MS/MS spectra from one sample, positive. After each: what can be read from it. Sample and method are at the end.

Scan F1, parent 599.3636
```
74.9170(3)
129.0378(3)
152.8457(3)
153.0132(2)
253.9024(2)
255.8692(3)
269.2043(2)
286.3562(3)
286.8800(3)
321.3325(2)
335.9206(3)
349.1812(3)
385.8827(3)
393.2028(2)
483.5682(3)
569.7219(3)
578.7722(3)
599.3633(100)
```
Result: Best ion formula, uncertain: C28H55O13+. This ion alone may not settle the call. Eluted at 7.2 min.

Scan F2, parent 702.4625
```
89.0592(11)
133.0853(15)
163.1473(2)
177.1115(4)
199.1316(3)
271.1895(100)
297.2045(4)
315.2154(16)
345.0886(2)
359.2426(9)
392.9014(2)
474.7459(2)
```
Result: Low-mass fragments fit 89.0592 C4H9O2+. Formula: undetermined. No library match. Eluted at 8.0 min.

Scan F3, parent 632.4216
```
89.0591(11) [C4H9O2+]
133.0854(10)
157.1216(100) [C9H17O2+]
243.1582(14) [C13H23O4+]
244.1615(11)
245.1635(7)
```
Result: [M+NH4]+ of C29H58O13; best candidate, uncertain: CCCCCCC(=O)OCCOCCOCCOCCOCCOCCOCCOCCOCCOCCOCCO. Eluted at 7.7 min.
Ranked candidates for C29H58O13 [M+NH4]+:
CCCCCCC(=O)OCCOCCOCCOCCOCCOCCOCCOCCOCCOCCOCCO, p=0.50
other, p=0.50

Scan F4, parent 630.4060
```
89.0591(15) [C4H9O2+]
133.0853(19)
163.1481(3)
177.1113(3)
225.1840(100) [C14H25O2+]
229.1423(4)
243.1581(92) [C13H23O4+]
243.1915(12)
273.1678(3)
342.2098(3)
379.6850(2)
411.3916(2)
533.2897(2)
```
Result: C29H60NO13+; most likely C29H56O13 as [M+NH4]+. No structure assigned. Eluted at 7.8 min.

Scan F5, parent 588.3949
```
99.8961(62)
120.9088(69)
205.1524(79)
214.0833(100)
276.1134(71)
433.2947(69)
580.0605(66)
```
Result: Best ion formula, uncertain: C27H58NO12+. This scan alone may not settle the call. Eluted at 7.4 min.

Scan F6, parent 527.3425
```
89.0592(15) [C4H9O2+]
101.0591(4)
133.0855(12)
145.0856(3)
157.1218(52) [C9H17O2+]
171.1374(100) [C10H19O2+]
227.1636(6) [C13H23O3+]
228.1669(6)
243.1584(12) [C13H23O4+]
243.1929(3)
244.1619(11)
244.1971(3)
245.1639(7)
245.1991(2)
```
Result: Best ion formula, uncertain: C25H51O11+. This ion alone may not settle the call. Eluted at 7.7 min.

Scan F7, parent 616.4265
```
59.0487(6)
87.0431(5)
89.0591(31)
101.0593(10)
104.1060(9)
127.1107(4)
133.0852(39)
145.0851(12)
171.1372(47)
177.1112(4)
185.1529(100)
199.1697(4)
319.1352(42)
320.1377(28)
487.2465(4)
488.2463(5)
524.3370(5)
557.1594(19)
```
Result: Low-mass fragments fit 171.1372 C10H19O2+, 145.0851 C7H13O3+, 104.1060 C5H14NO+, 101.0593 C5H9O2+, 89.0591 C4H9O2+, 59.0487 C3H7O+. Possible markers: 89.0591 (polyethylene glycol unit). Formula: undetermined. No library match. Eluted at 8.6 min.

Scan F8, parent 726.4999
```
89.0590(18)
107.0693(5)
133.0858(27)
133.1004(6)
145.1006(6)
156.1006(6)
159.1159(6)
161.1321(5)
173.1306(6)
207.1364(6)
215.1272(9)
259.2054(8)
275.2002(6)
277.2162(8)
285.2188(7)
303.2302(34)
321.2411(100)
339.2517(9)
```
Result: Low-mass fragments fit 161.1321 C12H17+, 159.1159 C12H15+, 145.1006 C11H13+, 89.0590 C4H9O2+. Possible markers: 89.0590 (polyethylene glycol unit). Formula: undetermined. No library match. Eluted at 7.7 min.

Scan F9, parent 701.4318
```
51.9040(2)
59.0490(3)
89.0592(11) [C4H9O2+]
133.0853(12)
135.1164(4) [C10H15+]
140.9741(2)
187.0959(7) [C9H15O4+]
215.1271(11) [C11H19O4+]
216.1303(6)
243.1580(100) [C13H23O4+]
269.1740(3)
275.8637(2)
287.1841(20) [C15H27O5+]
327.0961(2)
331.2098(5) [C17H31O6+]
455.9261(2)
458.2832(2)
665.3598(5)
```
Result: Best ion formula, uncertain: C33H65O15+. This ion alone may not settle the call. Eluted at 7.1 min.

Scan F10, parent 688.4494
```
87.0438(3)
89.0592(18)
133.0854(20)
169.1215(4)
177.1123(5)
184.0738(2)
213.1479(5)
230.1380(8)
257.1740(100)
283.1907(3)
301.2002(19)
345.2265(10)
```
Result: Low-mass fragments fit 89.0592 C4H9O2+. Possible markers: 89.0592 (polyethylene glycol unit). Formula: undetermined. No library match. Eluted at 7.6 min.

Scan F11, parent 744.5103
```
87.0431(11) [C4H7O2+]
89.0594(34) [C4H9O2+]
123.0804(5) [C8H11O+]
133.0854(47)
160.1604(5)
177.1103(11)
199.1321(56) [C11H19O3+]
213.1479(8) [C12H21O3+]
215.1269(10) [C11H19O4+]
239.1634(100) [C14H23O3+]
277.2142(9) [C18H29O2+]
321.2413(59) [C20H33O3+]
339.2484(10)
352.9283(5)
465.1416(5)
518.7404(5)
531.2968(5)
601.1861(5)
```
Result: Best ion formula, uncertain: C36H74NO14+. The call may need more than this one scan. Eluted at 7.3 min.
Ranked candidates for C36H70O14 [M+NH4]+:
CCCCCCCC(=O)OCCOCCOCCOCCOCCOCCOCCOCCOCCOCCOCCOC(=O)CCCCC, p=0.13
CCCCCC(=O)OCCOCCOCCOCCOCCOCCOCCOCCOCCOCCOCCOC(=O)C(CC)CCCC, p=0.09
other, p=0.78

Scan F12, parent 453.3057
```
60.9801(2)
89.0595(7) [C4H9O2+]
103.9582(2)
109.1010(2)
115.0383(2)
121.8960(2)
125.8978(2)
133.0856(5)
136.0405(2)
153.1278(4)
171.1373(100) [C10H19O2+]
185.1537(13) [C11H21O2+]
203.1090(2)
337.9662(2)
385.1608(2)
431.2433(4)
```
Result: C22H45O9+; most likely C22H44O9 as [M+H]+. No structure assigned. This scan alone may not settle the call. Eluted at 8.2 min.

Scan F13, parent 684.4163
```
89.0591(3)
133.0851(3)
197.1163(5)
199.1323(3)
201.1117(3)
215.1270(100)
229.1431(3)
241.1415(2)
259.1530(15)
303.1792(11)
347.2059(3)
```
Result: Formula: undetermined. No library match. Eluted at 7.8 min.

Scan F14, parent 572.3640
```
70.9505(21)
86.0609(20)
229.1434(100) [C12H21O4+]
259.3029(32)
566.8326(21)
```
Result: C26H54NO12+; most likely C26H50O12 as [M+NH4]+. No structure assigned. This scan alone may not settle the call. Eluted at 7.1 min.
Ranked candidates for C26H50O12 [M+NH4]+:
O=C(CCCCCCCCC(=O)OCCOCCOCCOCCO)OCCOCCOCCOCCO, p=0.09
O=C(O)CCCCCCCCC(=O)OCCOCCOCCOCCOCCOCCOCCOCCO (in silico), p=0.07
COC(=O)CCCCCCCC(=O)OCCOCCOCCOCCOCCOCCOCCOCCO (in silico), p=0.05
other, p=0.79

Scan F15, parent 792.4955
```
87.0436(2)
89.0593(10) [C4H9O2+]
125.0955(3)
133.0852(8)
177.1112(4)
203.1271(2)
211.1678(2)
215.1268(2)
229.1425(100) [C12H21O4+]
286.1791(2)
```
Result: C36H74NO17+; most likely C36H70O17 as [M+NH4]+. No structure assigned. Eluted at 7.4 min.
Ranked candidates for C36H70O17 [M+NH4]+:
COC(=O)CCCCCCCC(=O)OCCOCCOCCOCCOCCOCCOCCOCCOCCOCCOCCOCCOCCO (in silico), p=0.13
O=C(O)CCCCCCCCC(=O)OCCOCCOCCOCCOCCOCCOCCOCCOCCOCCOCCOCCOCCO (in silico), p=0.03
other, p=0.84

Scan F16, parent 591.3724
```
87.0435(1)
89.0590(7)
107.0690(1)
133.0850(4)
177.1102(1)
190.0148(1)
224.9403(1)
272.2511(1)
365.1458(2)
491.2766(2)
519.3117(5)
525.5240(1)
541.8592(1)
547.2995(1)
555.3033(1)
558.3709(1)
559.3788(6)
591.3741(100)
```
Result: Low-mass fragments fit 89.0590 C4H9O2+, 87.0435 C4H7O2+. Possible markers: 89.0590 (polyethylene glycol unit). Formula: undetermined. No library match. Eluted at 7.9 min.

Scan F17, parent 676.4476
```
87.0442(3)
89.0593(9) [C4H9O2+]
133.0852(9)
149.9870(2)
157.1226(6)
183.1383(3)
199.1323(100) [C11H19O3+]
213.1475(12) [C12H21O3+]
225.1485(5)
243.1582(3)
333.1462(7) [C22H21O3+]
548.3068(10)
606.9174(2)
```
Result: C31H66NO14+; most likely C31H62O14 as [M+NH4]+. No structure assigned. Eluted at 7.5 min.

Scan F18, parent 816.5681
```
89.0590(11) [C4H9O2+]
133.0854(10)
177.1119(2)
279.2318(3)
305.2454(4) [C20H33O2+]
323.2568(100) [C20H35O3+]
```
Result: Best ion formula, uncertain: C40H82NO15+. The call may need more than this one scan. Eluted at 8.4 min.
Ranked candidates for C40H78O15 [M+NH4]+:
CCCCCCCC(=O)OCCOCCOCCOCCOCCOCCOCCOCCOCCOCCOCCOCCOC(=O)CCCCCCC, p=0.23
CCCCCCCCCC(=O)OCCOCCOCCOCCOCCOCCOCCOCCOCCOCCOCCOCCOC(=O)CCCCC, p=0.06
CCCCC(CC)C(=O)OCCOCCOCCOCCOCCOCCOCCOCCOCCOCCOCCOCCOC(=O)C(CC)CCCC, p=0.06
CCCCCCCC(=O)OCCOCCOCCOCCOCCOCCOCCOCCOCCOCCOCCOCCOC(=O)C(CC)CCCC, p=0.05
other, p=0.60

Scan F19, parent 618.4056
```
89.0591(10) [C4H9O2+]
133.0853(10)
143.1060(100) [C8H15O2+]
187.1323(2)
```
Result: [M+NH4]+ of C28H56O13, probably CCCCCC(=O)OCCOCCOCCOCCOCCOCCOCCOCCOCCOCCOCCO. Eluted at 7.1 min.
Ranked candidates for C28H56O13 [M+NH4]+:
CCCCCC(=O)OCCOCCOCCOCCOCCOCCOCCOCCOCCOCCOCCO, p=0.72
CCC(C)(C)C(=O)OCCOCCOCCOCCOCCOCCOCCOCCOCCOCCOCCO, p=0.03
other, p=0.25

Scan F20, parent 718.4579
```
87.0437(4) [C4H7O2+]
89.0591(16) [C4H9O2+]
133.0854(16)
177.1111(3)
199.1316(3)
243.1582(100) [C13H23O4+]
269.1724(4)
287.1844(19) [C15H27O5+]
331.2100(11) [C17H31O6+]
375.2360(3)
```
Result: C33H68NO15+; most likely C33H64O15 as [M+NH4]+. No structure assigned. Eluted at 7.1 min.

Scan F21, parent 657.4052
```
81.0697(4) [C6H9+]
82.0474(4)
89.0593(20) [C4H9O2+]
133.0853(14)
141.9211(6)
147.1183(4)
151.0403(4)
156.1015(11)
182.8415(6)
184.9038(5)
225.1840(48) [C14H25O2+]
243.1580(100) [C13H23O4+]
243.1953(8) [C14H27O3+]
267.1121(7)
269.1730(4)
349.1794(5)
357.1664(5)
529.2961(6)
```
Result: Best ion formula, uncertain: C31H61O14+. Eluted at 7.8 min.

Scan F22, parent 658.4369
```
87.0431(2)
89.0590(12) [C4H9O2+]
133.0853(11)
177.1106(3)
199.1312(2)
271.1890(100) [C15H27O4+]
297.2040(3)
315.2147(17) [C17H31O5+]
359.2404(9) [C19H35O6+]
403.2651(3)
```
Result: Best ion formula, uncertain: C31H64NO13+. The call may need more than this one scan. Eluted at 8.0 min.

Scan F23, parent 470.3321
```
89.0591(4)
133.0854(5)
171.1372(100) [C10H19O2+]
```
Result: [M+NH4]+ of C22H44O9, probably CCCCCCCC(=O)OCCOCCOCCOCCOCCOCCOCCO. Class: Fatty Acyls. Eluted at 8.2 min.
Ranked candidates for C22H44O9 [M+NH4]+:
CCCCCCCC(=O)OCCOCCOCCOCCOCCOCCOCCO, p=0.73
other, p=0.27

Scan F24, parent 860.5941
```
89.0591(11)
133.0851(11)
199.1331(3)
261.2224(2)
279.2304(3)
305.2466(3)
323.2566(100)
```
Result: Low-mass fragments fit 89.0591 C4H9O2+. Formula: undetermined. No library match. Eluted at 8.4 min.

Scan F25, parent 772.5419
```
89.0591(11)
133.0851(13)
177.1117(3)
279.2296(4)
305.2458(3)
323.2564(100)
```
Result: Low-mass fragments fit 89.0591 C4H9O2+. Formula: undetermined. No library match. Eluted at 8.4 min.

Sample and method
Source given for the study: environmental samples
Instrument: LTQ Orbitrap Elite
Material: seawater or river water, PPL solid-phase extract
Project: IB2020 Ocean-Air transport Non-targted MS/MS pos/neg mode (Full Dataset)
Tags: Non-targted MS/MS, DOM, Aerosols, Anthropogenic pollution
